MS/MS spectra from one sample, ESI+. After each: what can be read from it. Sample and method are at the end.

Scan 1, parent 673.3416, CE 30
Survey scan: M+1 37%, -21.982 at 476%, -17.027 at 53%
m/z 673.342, 100 "precursor" / 86.097, 12 "C5H12N+" / 511.289, 12 "C26H40N4NaO5+" / 553.300, 11 / 70.065, 10 "C4H8N+" / 414.236, 10 "C21H33N3NaO4+" / 319.165, 7 "C17H23N2O4+" / 456.247, 4 "C23H35N3NaO5+" / 364.223, 4 "C19H30N3O4+" / 368.231, 4 "C20H31N3NaO2+".
Call: Tentative composition C32H50N4NaO10+. Confidence 0.71. Elutes at 653 s.

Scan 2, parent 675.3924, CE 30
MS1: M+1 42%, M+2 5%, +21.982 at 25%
m/z 431.214, 100 "C18H31N4O8+" / 171.076, 91 "C7H11N2O3+" / 544.298, 59 "C24H42N5O9+" / 300.119, 58 "C12H18N3O6+" / 86.097, 57 "C5H12N+" / 318.130, 55 "C12H20N3O7+" / 102.055, 53 "C4H8NO2+" / 526.287, 29 "C24H40N5O8+" / 413.203, 27 / 189.087, 22 "C7H13N2O4+".
Call: Likely formula C30H54N6O11 ([M+H]+, ion C30H55N6O11+). Likely class: Carboxylic acids and derivatives. Confidence 0.88. Elutes at 655 s.

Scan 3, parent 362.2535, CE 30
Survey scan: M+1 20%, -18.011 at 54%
m/z 291.195, 100 "C18H27O3+ (loss of H9NO3)" / 309.206, 87 "C18H29O4+ (loss of 2 H2O + NH3)" / 137.096, 41 "C9H13O+" / 97.065, 32 "C6H9O+" / 273.184, 28 "C18H25O2+ (loss of H11NO4)" / 208.084, 28 / 251.164, 25 "C15H23O3+" / 81.070, 22 "C6H9+" / 195.138, 21 "C12H19O2+" / 189.112, 19 "C9H17O4+".
Call: [M+NH4]+ of C18H32O6; a weak lead is delta14-9-PhytoF, CCC(O)C=CC(O)C1CC(O)C(CCCCCCCC(=O)O)O1 or something close to it. Confidence 0.51. Elutes at 656 s.
Chance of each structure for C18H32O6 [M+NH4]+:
- delta10-13-PhytoF, CCC1OC(C(O)C=CC(O)CCCCCCCC(=O)O)CC1O (0.06)
- delta14-10-PhytoF, CCC(O)C=CC1OC(C(O)CCCCCCCC(=O)O)CC1O (0.06)
- delta14-9-PhytoF, CCC(O)C=CC(O)C1CC(O)C(CCCCCCCC(=O)O)O1 (0.05)
- FA 18:2+4O, CCC(O)C1CC(O)C(C=CC(O)CCCCCCCC(=O)O)O1 (0.04)
- something else (0.79)

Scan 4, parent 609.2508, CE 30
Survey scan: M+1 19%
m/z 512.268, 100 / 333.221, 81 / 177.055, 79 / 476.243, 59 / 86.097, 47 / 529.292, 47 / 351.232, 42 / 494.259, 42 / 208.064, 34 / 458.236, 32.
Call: By mass alone: 86.097 C5H12N+. Often a marker: 86.097 (leucine or isoleucine immonium); isomers are possible. No formula scored well. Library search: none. Elutes at 656 s.

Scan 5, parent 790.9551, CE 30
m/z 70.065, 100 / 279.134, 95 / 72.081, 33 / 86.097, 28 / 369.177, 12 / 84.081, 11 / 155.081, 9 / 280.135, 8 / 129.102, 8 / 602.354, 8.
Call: By mass alone: 129.102 C6H13N2O+, 86.097 C5H12N+, 84.081 C5H10N+, 72.081 C4H10N+, 70.065 C4H8N+. Often a marker: 86.097 (leucine or isoleucine immonium), 70.065 (proline immonium); isomers are possible. No formula scored well. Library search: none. Elutes at 657 s.

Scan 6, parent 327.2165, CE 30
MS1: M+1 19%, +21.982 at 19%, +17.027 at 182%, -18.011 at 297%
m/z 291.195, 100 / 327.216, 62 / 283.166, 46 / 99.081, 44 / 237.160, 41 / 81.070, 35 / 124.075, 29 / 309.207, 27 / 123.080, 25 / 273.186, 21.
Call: Losses from the precursor: H2O to 309.207, 2 H2O to 291.195, 3 H2O to 273.186. By mass alone: 124.075 C7H10NO+, 123.080 C8H11O+, 99.081 C6H11O+, 81.070 C6H9+. No formula scored well. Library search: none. Elutes at 657 s.

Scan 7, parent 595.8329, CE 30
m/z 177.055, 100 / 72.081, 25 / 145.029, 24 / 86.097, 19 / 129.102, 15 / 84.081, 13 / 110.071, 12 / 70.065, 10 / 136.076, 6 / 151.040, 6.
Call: By mass alone: 136.076 C8H10NO+, 129.102 C6H13N2O+, 110.071 C5H8N3+, 86.097 C5H12N+, 84.081 C5H10N+, 72.081 C4H10N+, 70.065 C4H8N+. Often a marker: 86.097 (leucine or isoleucine immonium); isomers are possible. No formula scored well. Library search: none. The spectrum may be mixed. Elutes at 659 s.

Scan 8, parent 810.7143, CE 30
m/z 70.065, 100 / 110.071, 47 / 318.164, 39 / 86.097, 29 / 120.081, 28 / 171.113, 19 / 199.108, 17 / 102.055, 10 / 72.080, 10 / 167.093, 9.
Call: By mass alone: 171.113 C8H15N2O2+, 167.093 C7H11N4O+, 120.081 C8H10N+, 110.071 C5H8N3+, 102.055 C4H8NO2+, 86.097 C5H12N+, 72.080 C4H10N+, 70.065 C4H8N+. Often a marker: 120.081 (phenylalanine immonium), 110.071 (histidine immonium), 86.097 (leucine or isoleucine immonium); isomers are possible. No formula scored well. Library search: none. The spectrum may be mixed. Elutes at 659 s.

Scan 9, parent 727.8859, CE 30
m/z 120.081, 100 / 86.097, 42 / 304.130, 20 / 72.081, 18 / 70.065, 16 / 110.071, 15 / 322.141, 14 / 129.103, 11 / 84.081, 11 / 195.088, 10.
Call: By mass alone: 129.103 C6H13N2O+, 120.081 C8H10N+, 110.071 C5H8N3+, 86.097 C5H12N+, 84.081 C5H10N+, 72.081 C4H10N+, 70.065 C4H8N+. Often a marker: 120.081 (phenylalanine immonium), 86.097 (leucine or isoleucine immonium), 70.065 (proline immonium); isomers are possible. No formula scored well. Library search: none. The spectrum may be mixed. Elutes at 661 s.

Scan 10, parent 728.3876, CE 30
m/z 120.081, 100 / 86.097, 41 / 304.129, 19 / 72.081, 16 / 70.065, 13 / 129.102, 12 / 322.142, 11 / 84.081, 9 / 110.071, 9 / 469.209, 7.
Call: By mass alone: 129.102 C6H13N2O+, 120.081 C8H10N+, 110.071 C5H8N3+, 86.097 C5H12N+, 84.081 C5H10N+, 72.081 C4H10N+, 70.065 C4H8N+. Often a marker: 120.081 (phenylalanine immonium), 86.097 (leucine or isoleucine immonium); isomers are possible. No formula scored well. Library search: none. The spectrum may be mixed. Elutes at 661 s.

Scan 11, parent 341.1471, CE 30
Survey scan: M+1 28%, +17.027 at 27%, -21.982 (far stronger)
m/z 341.147, 100 "precursor" / 217.071, 21 "C10H12NNaO3+•" / 147.065, 2 "C6H11O4+" / 233.973, 2 / 137.060, 2 "C8H9O2+" / 107.966, 1 / 154.062, 1 "C9H9NNa+" / 149.020, 1 "C6H6NaO3+".
Call: Tentative composition C17H22N2NaO4+. Confidence 0.53. Elutes at 661 s.

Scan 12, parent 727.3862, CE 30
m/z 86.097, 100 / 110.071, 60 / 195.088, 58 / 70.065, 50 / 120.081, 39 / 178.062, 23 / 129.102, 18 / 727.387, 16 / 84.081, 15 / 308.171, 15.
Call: By mass alone: 129.102 C6H13N2O+, 120.081 C8H10N+, 110.071 C5H8N3+, 86.097 C5H12N+, 84.081 C5H10N+, 70.065 C4H8N+. Often a marker: 120.081 (phenylalanine immonium), 110.071 (histidine immonium), 86.097 (leucine or isoleucine immonium); isomers are possible. No formula scored well. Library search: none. The spectrum may be mixed. Elutes at 662 s.

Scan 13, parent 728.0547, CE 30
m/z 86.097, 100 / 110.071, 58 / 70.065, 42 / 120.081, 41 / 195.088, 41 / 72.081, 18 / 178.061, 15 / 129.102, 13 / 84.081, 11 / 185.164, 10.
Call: By mass alone: 129.102 C6H13N2O+, 120.081 C8H10N+, 110.071 C5H8N3+, 86.097 C5H12N+, 84.081 C5H10N+, 72.081 C4H10N+, 70.065 C4H8N+. Often a marker: 120.081 (phenylalanine immonium), 110.071 (histidine immonium), 86.097 (leucine or isoleucine immonium); isomers are possible. No formula scored well. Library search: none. The spectrum may be mixed. Elutes at 662 s.

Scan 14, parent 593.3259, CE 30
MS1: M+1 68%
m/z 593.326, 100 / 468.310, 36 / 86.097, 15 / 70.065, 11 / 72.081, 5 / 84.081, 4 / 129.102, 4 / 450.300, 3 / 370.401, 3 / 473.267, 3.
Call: By mass alone: 86.097 C5H12N+, 84.081 C5H10N+, 72.081 C4H10N+, 70.065 C4H8N+. Often a marker: 86.097 (leucine or isoleucine immonium), 70.065 (proline immonium); isomers are possible. Tentative formulas, best first: C31H49N2O7S+ (score 0.46, explains 80%). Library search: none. Elutes at 663 s.

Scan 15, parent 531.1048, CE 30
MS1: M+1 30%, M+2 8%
m/z 277.047, 100 "C15H10NaO4+".
Call: Tentative composition C30H20NaO8+. This scan alone may not settle the call. Confidence 0.72. Elutes at 664 s.

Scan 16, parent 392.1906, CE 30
m/z 253.144, 100 "C14H21O4+" / 235.133, 99 "C14H19O3+" / 217.123, 58 "C14H17O2+" / 86.097, 41 / 120.081, 29 / 261.160, 24 / 121.065, 24 "C8H9O+" / 233.165, 23 / 147.117, 18 "C11H15+" / 193.122, 16 "C12H17O2+".
Call: Tentative composition C17H30NO9+. Confidence 0.78. Elutes at 664 s.

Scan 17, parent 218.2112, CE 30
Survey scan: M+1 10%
m/z 218.211, 100 "precursor" / 200.201, 5 "C12H26NO+ (loss of H2O)" / 88.076, 5 "C4H10NO+" / 106.086, 4 "C4H12NO2+" / 71.085, 1 "C5H11+" / 102.091, 1 "C5H12NO+" / 70.065, 1 "C4H8N+" / 57.070, 1 "C4H9+" / 174.186, 1 "C10H24NO+ (loss of C2H4O)".
Call: [M+H]+ of C12H27NO2; best candidate, uncertain: 2-[2-hydroxyethyl(octyl)amino]ethanol, CCCCCCCCN(CCO)CCO. Likely class: Organonitrogen compounds. Confidence 0.59. Elutes at 665 s.
Chance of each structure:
- 2-[2-hydroxyethyl(octyl)amino]ethanol, CCCCCCCCN(CCO)CCO as [M+H]+ (0.59)
- Dodecanoic acid, CCCCCCCCCCCC(=O)O as [M+NH4]+ (0.07)
- something else (0.34)

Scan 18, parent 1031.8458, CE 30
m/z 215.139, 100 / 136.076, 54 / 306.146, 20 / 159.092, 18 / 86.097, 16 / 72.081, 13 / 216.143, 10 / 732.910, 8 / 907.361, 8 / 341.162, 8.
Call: By mass alone: 159.092 C10H11N2+, 136.076 C8H10NO+, 86.097 C5H12N+, 72.081 C4H10N+. Often a marker: 159.092 (tryptophan immonium), 136.076 (tyrosine immonium), 86.097 (leucine or isoleucine immonium); isomers are possible. No formula scored well. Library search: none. Elutes at 665 s.

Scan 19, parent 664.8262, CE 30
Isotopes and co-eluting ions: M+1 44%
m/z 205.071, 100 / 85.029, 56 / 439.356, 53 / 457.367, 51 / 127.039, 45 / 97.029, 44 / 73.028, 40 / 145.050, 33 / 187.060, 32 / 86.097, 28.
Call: By mass alone: 145.050 C6H9O4+, 127.039 C6H7O3+, 97.029 C5H5O2+, 86.097 C5H12N+, 85.029 C4H5O2+, 73.028 C3H5O2+. Often a marker: 86.097 (leucine or isoleucine immonium); isomers are possible. No formula scored well. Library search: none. Elutes at 666 s.

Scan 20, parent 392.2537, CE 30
m/z 86.097, 100 "C5H12N+" / 199.181, 53 "C11H23N2O+" / 227.175, 52 "C12H23N2O2+" / 235.133, 41 "C14H19O3+" / 253.144, 36 "C14H21O4+" / 217.123, 17 "C14H17O2+" / 392.250, 16 / 279.171, 12 "C15H23N2O3+" / 166.086, 10 "C9H12NO2+" / 149.024, 8 "C8H5O3+".
Call: [M+H]+ of C21H33N3O4; a weak lead is Leu-Leu-Phe, CC(C)CC(N)C(=O)NC(CC(C)C)C(=O)NC(Cc1ccccc1)C(=O)O or something close to it. Likely class: Polypeptides. Confidence 0.52. Elutes at 666 s.
Chance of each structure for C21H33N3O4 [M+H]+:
- Leu-Leu-Phe, CC(C)CC(N)C(=O)NC(CC(C)C)C(=O)NC(Cc1ccccc1)C(=O)O (0.10)
- Ile-Leu-Phe, CCC(C)C(N)C(=O)NC(CC(C)C)C(=O)NC(Cc1ccccc1)C(=O)O (0.05)
- Leu-Ile-Phe, CCC(C)C(NC(=O)C(N)CC(C)C)C(=O)NC(Cc1ccccc1)C(=O)O (0.05)
- Ile-Ile-Phe, CCC(C)C(N)C(=O)NC(C(=O)NC(Cc1ccccc1)C(=O)O)C(C)CC (0.04)
- something else (0.76)

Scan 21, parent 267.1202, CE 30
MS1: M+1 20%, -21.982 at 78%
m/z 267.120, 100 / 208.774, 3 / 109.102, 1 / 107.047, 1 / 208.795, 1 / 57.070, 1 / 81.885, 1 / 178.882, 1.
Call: Composition C12H20NaO5+; not identified further. This ion alone may not settle the call. Elutes at 667 s.

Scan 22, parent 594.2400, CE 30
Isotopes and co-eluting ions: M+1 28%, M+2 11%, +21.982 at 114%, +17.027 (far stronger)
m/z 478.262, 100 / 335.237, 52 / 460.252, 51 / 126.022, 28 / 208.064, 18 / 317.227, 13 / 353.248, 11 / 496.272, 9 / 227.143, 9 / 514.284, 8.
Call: Likely formula C26H43NO10S2 ([M+H]+, ion C26H44NO10S2+). Elutes at 668 s.

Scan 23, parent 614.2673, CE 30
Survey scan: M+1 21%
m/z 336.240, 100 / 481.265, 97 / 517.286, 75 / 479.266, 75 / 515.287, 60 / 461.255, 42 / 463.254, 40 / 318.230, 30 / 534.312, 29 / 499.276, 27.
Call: Losses from the precursor: SO3 to 534.312. No formula scored well. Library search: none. Elutes at 668 s.

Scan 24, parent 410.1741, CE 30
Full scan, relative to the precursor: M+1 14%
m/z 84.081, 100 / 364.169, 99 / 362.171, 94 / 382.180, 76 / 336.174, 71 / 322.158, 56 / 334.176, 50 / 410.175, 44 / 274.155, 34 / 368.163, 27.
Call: Losses from the precursor: CO to 382.180, CH2O2 to 364.169, CH4S to 362.171, C2H2O3 to 336.174. Tentative formulas, best first: C19H28N3O5S+ (score 0.78, explains 97%). Top candidate: [M+H]+ of C19H27N3O5S. Under C19H28N3O5S+: assigned ions: 382.180 C18H28N3O4S+, 368.163 C17H26N3O4S+, 364.169 C18H26N3O3S+, 362.171 C18H24N3O5+, 336.174 C17H26N3O2S+, 334.176 C17H24N3O4+, 322.158 C16H24N3O2S+, 274.155 C15H20N3O2+, 84.081 C5H10N+. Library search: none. Elutes at 669 s.

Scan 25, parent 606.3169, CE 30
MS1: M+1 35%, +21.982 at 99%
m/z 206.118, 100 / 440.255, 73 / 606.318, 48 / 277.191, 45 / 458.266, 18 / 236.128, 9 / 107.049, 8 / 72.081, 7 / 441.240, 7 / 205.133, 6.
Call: By mass alone: 107.049 C7H7O+, 72.081 C4H10N+. Tentative formulas, best first: C34H44N3O7+ (score 0.27, explains 97%). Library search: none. Elutes at 669 s.

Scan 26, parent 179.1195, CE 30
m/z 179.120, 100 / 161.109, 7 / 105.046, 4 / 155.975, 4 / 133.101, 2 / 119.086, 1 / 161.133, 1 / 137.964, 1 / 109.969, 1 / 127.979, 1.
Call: Losses from the precursor: H2O to 161.109. By mass alone: 119.086 C9H11+. No formula scored well. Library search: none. Elutes at 670 s.

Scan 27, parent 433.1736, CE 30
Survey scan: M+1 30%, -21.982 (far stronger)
m/z 433.173, 100 "precursor" / 418.151, 1 "C22H23N2NaO5+•" / 86.097, 1 "C5H12N+" / 257.126, 1 "C13H18N2NaO2+".
Call: Tentative composition C23H26N2NaO5+. Confidence 0.84. Elutes at 670 s.

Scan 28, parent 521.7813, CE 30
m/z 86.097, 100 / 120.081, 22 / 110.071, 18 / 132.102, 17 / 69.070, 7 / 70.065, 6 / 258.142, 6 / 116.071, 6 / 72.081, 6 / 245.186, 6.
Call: By mass alone: 132.102 C6H14NO2+, 120.081 C8H10N+, 116.071 C5H10NO2+, 110.071 C5H8N3+, 86.097 C5H12N+, 72.081 C4H10N+, 70.065 C4H8N+, 69.070 C5H9+. Often a marker: 120.081 (phenylalanine immonium), 110.071 (histidine immonium), 86.097 (leucine or isoleucine immonium); isomers are possible. No formula scored well. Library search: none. The spectrum may be mixed. Elutes at 672 s.

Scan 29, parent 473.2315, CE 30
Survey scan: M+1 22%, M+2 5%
m/z 473.232, 100 "precursor" / 85.029, 45 "C4H5O2+" / 251.128, 13 "C14H19O4+" / 60.081, 9 "C3H10N+" / 122.027, 7 "C3H8NO2S+" / 121.101, 7 "C9H13+" / 79.054, 6 "C6H7+" / 130.086, 5 "C6H12NO2+" / 93.070, 5 "C7H9+" / 107.086, 5 "C8H11+".
Call: Tentative composition C22H37N2O7S+. Confidence 0.78. Elutes at 672 s.
Chance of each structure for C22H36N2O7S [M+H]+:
- CCC=CCC=CC(CC(=O)OC(CC(=O)[O-])C[N+](C)(C)C)SCC(NC(C)=O)C(=O)O (in silico) (0.13)
- something else (0.87)

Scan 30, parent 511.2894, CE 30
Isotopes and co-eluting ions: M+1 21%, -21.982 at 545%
m/z 511.289, 100 "precursor" / 414.237, 17 "C21H33N3NaO4+ (loss of C5H7NO)" / 129.102, 13 "C6H13N2O+" / 301.152, 12 / 70.065, 11 "C4H8N+" / 84.081, 11 "C5H10N+" / 368.230, 9 "C20H31N3NaO2+" / 86.097, 8 "C5H12N+" / 120.081, 5 "C8H10N+" / 72.081, 4 "C4H10N+".
Call: Likely formula C26H40N4O5 ([M+Na]+, ion C26H40N4NaO5+). Confidence 0.78. Elutes at 673 s.

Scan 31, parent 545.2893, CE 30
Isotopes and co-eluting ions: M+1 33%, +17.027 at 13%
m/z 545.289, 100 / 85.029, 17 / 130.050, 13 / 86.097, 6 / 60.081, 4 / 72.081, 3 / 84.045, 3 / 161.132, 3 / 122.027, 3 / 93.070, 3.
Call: By mass alone: 130.050 C5H8NO3+, 93.070 C7H9+, 86.097 C5H12N+, 85.029 C4H5O2+, 84.045 C4H6NO+, 72.081 C4H10N+, 60.081 C3H10N+. Often a marker: 86.097 (leucine or isoleucine immonium), 85.029 (the acylcarnitine marker), 84.045 (glutamate or glutamine fragment); isomers are possible. Tentative formulas, best first: C26H45N2O8S+ (score 0.25, explains 88%). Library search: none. Elutes at 673 s.

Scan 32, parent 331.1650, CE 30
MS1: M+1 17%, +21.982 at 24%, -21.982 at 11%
m/z 84.081, 100 "C5H10N+" / 285.160, 66 "C17H21N2O2+ (loss of CH2O2)" / 331.164, 52 "precursor" / 243.149, 43 "C15H19N2O+ (loss of C3H4O3)" / 277.216, 33 / 126.091, 25 "C7H12NO+" / 295.227, 21 / 226.123, 21 "C15H16NO+" / 313.153, 18 / 121.101, 17 "C9H13+".
Call: [M+NH4]+ of C18H19NO4; best candidate, uncertain: feruloyltyramine, COc1cc(C=CC(=O)NCCc2ccc(O)cc2)ccc1O. This ion alone may not settle the call. Confidence 0.51. Elutes at 674 s.

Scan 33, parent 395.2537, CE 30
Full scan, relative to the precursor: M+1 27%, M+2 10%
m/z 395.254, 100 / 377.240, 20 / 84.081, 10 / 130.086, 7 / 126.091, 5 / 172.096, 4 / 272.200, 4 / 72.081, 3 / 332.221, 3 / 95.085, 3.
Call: By mass alone: 130.086 C6H12NO2+, 126.091 C7H12NO+, 95.085 C7H11+, 84.081 C5H10N+, 72.081 C4H10N+. Often a marker: 84.081 (lysine or pipecolate immonium); isomers are possible. No formula scored well. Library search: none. Elutes at 674 s.

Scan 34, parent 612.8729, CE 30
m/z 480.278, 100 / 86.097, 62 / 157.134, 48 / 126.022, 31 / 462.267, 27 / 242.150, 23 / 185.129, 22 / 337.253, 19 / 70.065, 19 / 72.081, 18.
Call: By mass alone: 157.134 C8H17N2O+, 86.097 C5H12N+, 72.081 C4H10N+, 70.065 C4H8N+. Often a marker: 86.097 (leucine or isoleucine immonium), 70.065 (proline immonium); isomers are possible. No formula scored well. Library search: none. The spectrum may be mixed. Elutes at 677 s.

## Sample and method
Acquired on: Thermo Q Exactive Orbitrap
This injection: run type: pooled QC; material: Feces; chromatography: Reversed phase; Thermo Hypersil GOLD aQ (100 x 2.1mm,1.9um)
Data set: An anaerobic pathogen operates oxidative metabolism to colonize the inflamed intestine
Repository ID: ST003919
